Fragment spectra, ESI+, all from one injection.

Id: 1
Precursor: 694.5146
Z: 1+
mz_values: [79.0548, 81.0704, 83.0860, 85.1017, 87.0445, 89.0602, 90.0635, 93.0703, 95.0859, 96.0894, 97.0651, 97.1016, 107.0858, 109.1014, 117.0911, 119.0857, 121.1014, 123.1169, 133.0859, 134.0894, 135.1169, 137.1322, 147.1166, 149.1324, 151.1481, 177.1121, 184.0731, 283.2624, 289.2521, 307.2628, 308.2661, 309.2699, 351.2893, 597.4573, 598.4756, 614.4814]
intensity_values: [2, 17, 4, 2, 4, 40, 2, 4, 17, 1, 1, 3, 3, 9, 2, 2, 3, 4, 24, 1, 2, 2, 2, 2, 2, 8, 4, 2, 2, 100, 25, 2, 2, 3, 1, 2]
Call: Low-mass fragments fit 133.0859 C6H13O3+, 109.1014 C8H13+, 95.0859 C7H11+, 89.0602 C4H9O2+, 81.0704 C6H9+. Often a marker: 133.0859 (polyethylene glycol unit), 89.0602 (polyethylene glycol unit); isomers are possible. Formula: undetermined. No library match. Retention 343 s.

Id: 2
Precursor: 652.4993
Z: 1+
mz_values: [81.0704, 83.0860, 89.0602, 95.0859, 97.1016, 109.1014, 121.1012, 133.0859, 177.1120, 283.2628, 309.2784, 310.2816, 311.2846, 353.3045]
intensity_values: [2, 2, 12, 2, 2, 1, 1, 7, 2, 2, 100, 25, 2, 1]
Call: [M+NH4]+ of C34H66O10; a weak lead is CCCCCCCCC=CCCCCCCCC(=O)OCCOCCOCCOCCOCCOCCOCCOCCO or something close to it. Likely class: Fatty Acyls. Confidence 0.59. Retention 352 s.
Peak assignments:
  m/z 309.2784 C20H37O2+
Chance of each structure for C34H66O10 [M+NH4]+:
  CCCCCCCCC=CCCCCCCCC(=O)OCCOCCOCCOCCOCCOCCOCCOCCO, p=0.59
  none of these, p=0.41

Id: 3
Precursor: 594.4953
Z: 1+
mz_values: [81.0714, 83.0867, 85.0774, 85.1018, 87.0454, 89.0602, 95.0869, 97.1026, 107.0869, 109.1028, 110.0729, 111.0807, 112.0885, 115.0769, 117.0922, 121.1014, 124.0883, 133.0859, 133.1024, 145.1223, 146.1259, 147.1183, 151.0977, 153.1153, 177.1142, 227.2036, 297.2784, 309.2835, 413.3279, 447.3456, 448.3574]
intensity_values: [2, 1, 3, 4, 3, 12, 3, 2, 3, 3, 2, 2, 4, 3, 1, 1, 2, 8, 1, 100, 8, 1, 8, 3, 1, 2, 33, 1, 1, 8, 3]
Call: Low-mass fragments fit 151.0977 C7H11N4+, 145.1223 C8H17O2+, 133.0859 C6H13O3+, 89.0602 C4H9O2+. Formula candidates: C32H68NO8+ (55% of fragment height). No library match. Retention 354 s.

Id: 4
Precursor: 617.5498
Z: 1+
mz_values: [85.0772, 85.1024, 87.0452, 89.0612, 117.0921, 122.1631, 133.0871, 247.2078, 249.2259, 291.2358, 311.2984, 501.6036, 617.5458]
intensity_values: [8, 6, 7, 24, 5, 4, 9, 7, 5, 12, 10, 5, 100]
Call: Best ion formula, uncertain: C38H74NaO4+. Another ion of the same compound would help confirm this. Retention 404 s.

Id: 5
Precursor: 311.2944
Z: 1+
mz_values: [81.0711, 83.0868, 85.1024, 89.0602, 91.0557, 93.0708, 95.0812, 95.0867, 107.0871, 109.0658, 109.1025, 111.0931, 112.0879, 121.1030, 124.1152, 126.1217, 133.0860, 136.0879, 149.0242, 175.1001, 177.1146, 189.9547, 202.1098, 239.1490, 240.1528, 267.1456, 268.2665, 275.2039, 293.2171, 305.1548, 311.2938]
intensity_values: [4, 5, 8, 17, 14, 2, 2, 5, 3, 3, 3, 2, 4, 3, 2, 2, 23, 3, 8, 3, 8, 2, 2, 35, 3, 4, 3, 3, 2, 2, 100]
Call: Ion formula C20H39O2+; adduct and structure open. Retention 404 s.

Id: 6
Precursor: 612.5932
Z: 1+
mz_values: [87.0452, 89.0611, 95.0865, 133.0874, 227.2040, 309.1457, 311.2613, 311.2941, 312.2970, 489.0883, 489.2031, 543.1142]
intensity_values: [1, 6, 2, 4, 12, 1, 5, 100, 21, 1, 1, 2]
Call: Likely formula C38H74O4 ([M+NH4]+, ion C38H78NO4+). Confidence 0.84. Retention 414 s.
Peak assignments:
  m/z 311.2941 C20H39O2+
Chance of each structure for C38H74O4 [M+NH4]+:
  Glycol distearate, CCCCCCCCCCCCCCCCCC(=O)OCCOC(=O)CCCCCCCCCCCCCCCCC, p=0.41
  2-(16-methylheptadecanoyloxy)ethyl 16-methylheptadecanoate, CC(C)CCCCCCCCCCCCCCC(=O)OCCOC(=O)CCCCCCCCCCCCCCC(C)C, p=0.06
  1-hexadecanoyloxybutan-2-yl octadecanoate, CCCCCCCCCCCCCCCCCC(=O)OC(CC)COC(=O)CCCCCCCCCCCCCCC, p=0.05
  none of these, p=0.48

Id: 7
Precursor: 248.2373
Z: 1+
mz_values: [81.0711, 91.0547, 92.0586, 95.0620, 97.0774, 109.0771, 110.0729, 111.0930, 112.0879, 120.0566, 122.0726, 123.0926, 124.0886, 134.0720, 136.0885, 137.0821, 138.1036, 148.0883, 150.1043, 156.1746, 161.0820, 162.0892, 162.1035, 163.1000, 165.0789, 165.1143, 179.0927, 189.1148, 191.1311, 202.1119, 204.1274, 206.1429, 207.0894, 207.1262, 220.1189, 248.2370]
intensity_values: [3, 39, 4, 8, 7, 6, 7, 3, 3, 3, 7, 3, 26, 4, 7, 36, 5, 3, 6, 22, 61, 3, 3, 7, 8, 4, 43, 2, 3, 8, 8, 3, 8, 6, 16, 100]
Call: Low-mass fragments fit 156.1746 C10H22N+, 91.0547 C7H7+. Often a marker: 91.0547 (benzyl or tropylium); isomers are possible. Formula: undetermined. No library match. Retention 432 s.

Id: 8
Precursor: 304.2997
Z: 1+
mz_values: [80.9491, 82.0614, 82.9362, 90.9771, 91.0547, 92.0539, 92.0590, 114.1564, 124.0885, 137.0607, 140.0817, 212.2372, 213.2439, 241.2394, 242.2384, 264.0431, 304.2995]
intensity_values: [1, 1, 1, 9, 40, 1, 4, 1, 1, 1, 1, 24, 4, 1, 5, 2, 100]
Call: [M]+ of C21H38N: Benzododecinium, CCCCCCCCCCCC[N+](C)(C)Cc1ccccc1, or an isomer much like it. Likely class: Benzene and substituted derivatives. A better scan would help confirm this. Confidence 0.90. Retention 465 s.
Peak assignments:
  m/z 91.0547 C7H7+
  m/z 212.2372 C14H30N+ loss of C7H8
  m/z 304.2995 C21H38N+ precursor
Chance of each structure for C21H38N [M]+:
  Benzododecinium, CCCCCCCCCCCC[N+](C)(C)Cc1ccccc1, p=0.90
  none of these, p=0.10

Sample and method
Organism or sample type: Homo sapiens
Mass spectrometer: Q Exactive
Preparation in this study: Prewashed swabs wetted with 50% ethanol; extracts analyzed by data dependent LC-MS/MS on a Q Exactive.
This injection: material: skin and surface swab; extract: 50% ethanol swab
Project: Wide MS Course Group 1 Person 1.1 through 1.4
